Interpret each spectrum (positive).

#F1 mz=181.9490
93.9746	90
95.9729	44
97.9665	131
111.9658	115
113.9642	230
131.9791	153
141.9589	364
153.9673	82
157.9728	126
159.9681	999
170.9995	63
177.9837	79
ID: Likely inorganic or metal-containing ion. Confidence 0.80. RT 73 s.

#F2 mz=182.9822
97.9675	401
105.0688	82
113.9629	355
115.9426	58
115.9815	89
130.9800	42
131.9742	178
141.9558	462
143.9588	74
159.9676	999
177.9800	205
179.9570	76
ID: Likely inorganic or metal-containing ion. Confidence 0.80. RT 78 s.

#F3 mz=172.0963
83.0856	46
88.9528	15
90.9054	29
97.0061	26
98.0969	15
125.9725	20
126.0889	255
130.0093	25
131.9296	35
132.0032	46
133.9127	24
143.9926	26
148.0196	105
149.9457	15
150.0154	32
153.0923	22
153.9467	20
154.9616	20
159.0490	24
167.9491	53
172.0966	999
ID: Ion formula probably C8H14NO3+. RT 132 s.

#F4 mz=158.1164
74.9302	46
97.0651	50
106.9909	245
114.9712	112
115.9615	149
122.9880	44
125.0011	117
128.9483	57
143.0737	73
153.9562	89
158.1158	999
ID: Ion formula probably C8H16NO2+. This scan alone may not settle the call. RT 133 s.

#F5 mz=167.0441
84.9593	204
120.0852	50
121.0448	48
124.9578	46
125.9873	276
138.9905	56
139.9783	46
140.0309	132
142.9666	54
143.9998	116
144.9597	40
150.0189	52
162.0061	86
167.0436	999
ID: Ion formula probably C7H7N2O3+. This scan alone may not settle the call. RT 60 s.

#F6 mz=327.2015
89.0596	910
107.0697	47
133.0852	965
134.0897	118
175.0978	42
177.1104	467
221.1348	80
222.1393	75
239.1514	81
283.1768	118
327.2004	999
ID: Tentatively heptaethylene glycol, OCCOCCOCCOCCOCCOCCOCCO (C14H30O8, [M+H]+). This scan alone may not settle the call. Confidence 0.54. RT 139 s.
Peak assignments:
m/z 89.0596 C4H9O2+
m/z 107.0697 C4H11O3+
m/z 133.0852 C6H13O3+
m/z 327.2004 C14H31O8+ precursor
Ranked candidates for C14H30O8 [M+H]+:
heptaethylene glycol, OCCOCCOCCOCCOCCOCCOCCO: 54%
other: 46%

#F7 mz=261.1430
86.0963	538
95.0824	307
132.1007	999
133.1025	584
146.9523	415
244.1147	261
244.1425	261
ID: Likely formula C11H20N2O5 ([M+H]+, ion C11H21N2O5+). Likely class: Carboxylic acids and derivatives. This scan alone may not settle the call. Confidence 0.86. RT 102 s.
Peak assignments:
m/z 86.0963 C5H12N+
m/z 132.1007 C6H14NO2+
Ranked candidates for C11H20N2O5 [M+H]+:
gamma-Glutamylleucine, CC(C)CC(NC(=O)CCC(N)C(=O)O)C(=O)O: 31%
gamma-Glu-Ile, CCC(C)C(NC(=O)CCC(N)C(=O)O)C(=O)O: 23%
Glu-Leu, CC(C)CC(NC(=O)C(N)CCC(=O)O)C(=O)O: 4%
other: 42%

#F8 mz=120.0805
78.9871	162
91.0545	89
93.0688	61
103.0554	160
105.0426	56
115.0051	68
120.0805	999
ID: Composition C8H10N+; not identified further. This scan alone may not settle the call. RT 38 s.

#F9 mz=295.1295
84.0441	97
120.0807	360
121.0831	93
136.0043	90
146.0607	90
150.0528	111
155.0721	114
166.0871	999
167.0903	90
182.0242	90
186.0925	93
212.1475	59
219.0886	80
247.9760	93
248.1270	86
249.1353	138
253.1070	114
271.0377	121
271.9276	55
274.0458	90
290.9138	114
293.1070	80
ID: Composition C14H19N2O5+; not identified further. RT 119 s.

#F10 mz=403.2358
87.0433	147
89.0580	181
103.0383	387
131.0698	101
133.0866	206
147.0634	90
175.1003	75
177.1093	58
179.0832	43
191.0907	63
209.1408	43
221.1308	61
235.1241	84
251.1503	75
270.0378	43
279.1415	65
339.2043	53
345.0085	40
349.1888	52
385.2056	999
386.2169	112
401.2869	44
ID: Reads as magnesium adduct ion (MgC14H36N4O6Na+). Confidence 0.73. RT 151 s.

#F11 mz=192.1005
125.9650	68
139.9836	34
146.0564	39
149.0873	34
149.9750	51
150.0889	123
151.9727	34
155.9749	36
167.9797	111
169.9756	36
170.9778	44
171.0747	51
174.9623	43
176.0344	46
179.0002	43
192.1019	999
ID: Ion formula probably C11H14NO2+. This scan alone may not settle the call. RT 143 s.

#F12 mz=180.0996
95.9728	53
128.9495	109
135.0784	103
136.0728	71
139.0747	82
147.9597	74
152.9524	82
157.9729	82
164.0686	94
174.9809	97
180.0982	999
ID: Ion formula probably C8H15NNaO2+. This scan alone may not settle the call. RT 135 s.

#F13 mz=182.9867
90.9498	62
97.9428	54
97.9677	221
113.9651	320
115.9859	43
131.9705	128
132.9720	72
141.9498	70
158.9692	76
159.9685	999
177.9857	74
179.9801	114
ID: Likely inorganic or metal-containing ion. Confidence 0.80. RT 90 s.

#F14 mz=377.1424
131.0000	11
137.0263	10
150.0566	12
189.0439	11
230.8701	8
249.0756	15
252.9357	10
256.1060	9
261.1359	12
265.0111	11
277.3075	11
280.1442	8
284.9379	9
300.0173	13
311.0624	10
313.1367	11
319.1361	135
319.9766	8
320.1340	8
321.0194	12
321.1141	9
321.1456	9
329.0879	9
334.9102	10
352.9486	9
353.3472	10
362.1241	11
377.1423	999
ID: Ion formula probably C14H26NaO10+. This scan alone may not settle the call. Confidence 0.82. RT 142 s.
Peak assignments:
m/z 249.0756 C13H13O5+
m/z 321.1141 C11H22NaO9+
m/z 377.1423 C14H26NaO10+ precursor

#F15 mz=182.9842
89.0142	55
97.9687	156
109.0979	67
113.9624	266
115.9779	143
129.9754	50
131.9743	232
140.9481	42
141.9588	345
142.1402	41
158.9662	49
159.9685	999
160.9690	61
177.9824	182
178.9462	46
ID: Likely inorganic or metal-containing ion. Confidence 0.80. RT 81 s.

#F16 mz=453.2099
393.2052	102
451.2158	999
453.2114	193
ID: Composition C18H38KO10+; not identified further. Another ion of the same compound would help confirm this. Some main peaks are unassigned, so the spectrum may be mixed. RT 156 s.

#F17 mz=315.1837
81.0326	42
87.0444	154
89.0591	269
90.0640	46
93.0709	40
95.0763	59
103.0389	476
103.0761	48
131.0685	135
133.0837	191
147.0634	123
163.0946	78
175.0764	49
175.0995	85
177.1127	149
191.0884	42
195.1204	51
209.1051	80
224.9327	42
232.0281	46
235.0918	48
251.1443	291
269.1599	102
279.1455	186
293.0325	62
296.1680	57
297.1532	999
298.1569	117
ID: Reads as magnesium adduct ion (MgC15H31O3S+). Confidence 0.50. RT 129 s.

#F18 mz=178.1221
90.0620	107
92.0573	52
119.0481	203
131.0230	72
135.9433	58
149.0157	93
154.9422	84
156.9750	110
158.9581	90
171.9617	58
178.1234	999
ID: Ion formula probably C11H16NO+. RT 106 s.

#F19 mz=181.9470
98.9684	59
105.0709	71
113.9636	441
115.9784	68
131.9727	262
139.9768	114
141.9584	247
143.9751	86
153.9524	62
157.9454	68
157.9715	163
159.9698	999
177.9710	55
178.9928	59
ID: Likely inorganic or metal-containing ion. Confidence 0.80. RT 89 s.

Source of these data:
Sample origin: Homo sapiens
Acquired on: maXis
Study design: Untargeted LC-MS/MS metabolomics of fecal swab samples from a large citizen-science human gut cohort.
Clinical group: healthy
Extract: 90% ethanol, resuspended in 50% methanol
Material: feces
Data set: AmericanGut3K dataset
Tags: Fecal
